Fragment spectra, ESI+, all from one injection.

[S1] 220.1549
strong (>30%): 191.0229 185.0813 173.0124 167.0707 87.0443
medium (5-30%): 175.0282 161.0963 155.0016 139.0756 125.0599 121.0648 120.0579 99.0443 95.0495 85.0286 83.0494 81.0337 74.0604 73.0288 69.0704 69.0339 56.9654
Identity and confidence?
Ion formula C10H22NO4+; adduct and structure open. This scan alone may not settle the call. Some main peaks are unassigned, so the spectrum may be mixed. Observed at 0.5 min.

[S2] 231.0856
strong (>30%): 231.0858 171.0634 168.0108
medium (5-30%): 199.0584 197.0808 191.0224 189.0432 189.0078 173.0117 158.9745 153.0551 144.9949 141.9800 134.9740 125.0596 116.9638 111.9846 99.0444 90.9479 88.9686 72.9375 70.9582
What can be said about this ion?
Ion formula C8H16NaO6+; adduct and structure open. This scan alone may not settle the call. Some main peaks are unassigned, so the spectrum may be mixed. Observed at 0.5 min.

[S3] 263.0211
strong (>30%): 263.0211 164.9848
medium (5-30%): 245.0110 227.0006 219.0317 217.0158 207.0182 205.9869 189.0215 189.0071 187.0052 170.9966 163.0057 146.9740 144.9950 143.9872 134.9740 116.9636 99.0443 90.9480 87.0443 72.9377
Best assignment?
Losses from the precursor: H2O to 245.0110, CO2 to 219.0317, C2H2O3 to 189.0215, C6H10O4 to 116.9636. Formula candidates: C9H11O7S+ (88% of fragment height). If C9H11O7S+: main product ions: 245.0110 C9H9O6S+, 227.0006 C9H7O5S+, 219.0317 C8H11O5S+, 217.0158 C8H9O5S+, 189.0215 C7H9O4S+, 187.0052 C7H7O4S+, 170.9966 C3H7O6S+, 164.9848 C4H5O5S+, 163.0057 C5H7O4S+, 146.9740 C4H3O4S+, 144.9950 C5H5O3S+, 134.9740 C3H3O4S+, 116.9636 C3HO3S+, 99.0443 C5H7O2+, 87.0443 C4H7O2+. Observed at 0.5 min.

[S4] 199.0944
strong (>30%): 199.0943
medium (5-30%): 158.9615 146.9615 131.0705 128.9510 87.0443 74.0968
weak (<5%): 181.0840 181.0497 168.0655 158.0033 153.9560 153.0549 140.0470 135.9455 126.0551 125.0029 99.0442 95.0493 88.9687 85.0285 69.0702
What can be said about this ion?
Losses from the precursor: H2O to 181.0840. Low-mass fragments fit 87.0443 C4H7O2+, 69.0702 C5H9+. Observed at 0.5 min.

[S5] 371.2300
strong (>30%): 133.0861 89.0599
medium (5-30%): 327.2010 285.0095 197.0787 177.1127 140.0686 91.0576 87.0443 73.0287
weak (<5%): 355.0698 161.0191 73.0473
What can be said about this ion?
Tentatively Octaethylene glycol, OCCOCCOCCOCCOCCOCCOCCOCCO (C16H34O9, [M+H]+). Likely class: Organooxygen compounds. Confidence 0.51. Observed at 0.5 min.
Peak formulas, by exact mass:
73.0287: C3H5O2+
87.0443: C4H7O2+
89.0599: C4H9O2+
133.0861: C6H13O3+
177.1127: C8H17O4+ loss of C8H18O5
327.2010: C14H31O8+ loss of C2H4O
Ranked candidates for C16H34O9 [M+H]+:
Octaethylene glycol, OCCOCCOCCOCCOCCOCCOCCOCCO, p=51%
not listed, p=49%

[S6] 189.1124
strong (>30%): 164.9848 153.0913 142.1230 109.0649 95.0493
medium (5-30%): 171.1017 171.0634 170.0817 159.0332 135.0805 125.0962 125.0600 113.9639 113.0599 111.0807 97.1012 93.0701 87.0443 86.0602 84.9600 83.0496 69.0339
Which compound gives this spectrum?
C9H17O4+; most likely C9H16O4 as [M+H]+. No structure assigned. Confidence 0.80. Observed at 0.5 min.
Peak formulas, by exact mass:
69.0339: C4H5O+ loss of C5H12O3
83.0496: C5H7O+ loss of C4H10O3
87.0443: C4H7O2+ loss of C5H10O2
93.0701: C7H9+ loss of C2H8O4
95.0493: C6H7O+ loss of C3H10O3
97.1012: C7H13+ loss of C2H4O4
109.0649: C7H9O+ loss of C2H8O3
111.0807: C7H11O+ loss of C2H6O3
113.0599: C6H9O2+ loss of C3H8O2
125.0600: C7H9O2+ loss of C2H8O2
125.0962: C8H13O+ loss of CH2O2 + H2O
135.0805: C9H11O+ loss of 3 H2O
153.0913: C9H13O2+ loss of 2 H2O
171.1017: C9H15O3+ loss of H2O

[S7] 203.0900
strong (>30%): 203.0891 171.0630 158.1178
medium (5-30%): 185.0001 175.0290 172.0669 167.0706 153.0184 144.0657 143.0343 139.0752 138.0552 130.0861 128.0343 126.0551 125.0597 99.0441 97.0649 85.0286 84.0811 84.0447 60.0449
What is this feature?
Losses from the precursor: CH4O to 171.0630. Low-mass fragments fit 144.0657 C6H10NO3+, 128.0343 C5H6NO3+, 85.0286 C4H5O2+, 84.0811 C5H10N+, 84.0447 C4H6NO+, 60.0449 C2H6NO+. Observed at 0.5 min.

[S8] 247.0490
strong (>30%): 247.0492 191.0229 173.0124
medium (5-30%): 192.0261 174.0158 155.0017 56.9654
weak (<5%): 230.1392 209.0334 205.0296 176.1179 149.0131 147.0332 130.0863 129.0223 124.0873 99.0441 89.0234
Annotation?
Reads as metal adduct ion. Confidence 0.51. Observed at 0.5 min.

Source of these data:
Sample origin: Homo sapiens
Acquired on: Q Exactive
Study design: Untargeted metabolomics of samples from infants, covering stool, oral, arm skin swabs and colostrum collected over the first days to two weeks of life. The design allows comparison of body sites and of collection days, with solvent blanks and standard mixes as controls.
Extract: ethanol-water (9:1)
Time: day 1
Material: feces
Method: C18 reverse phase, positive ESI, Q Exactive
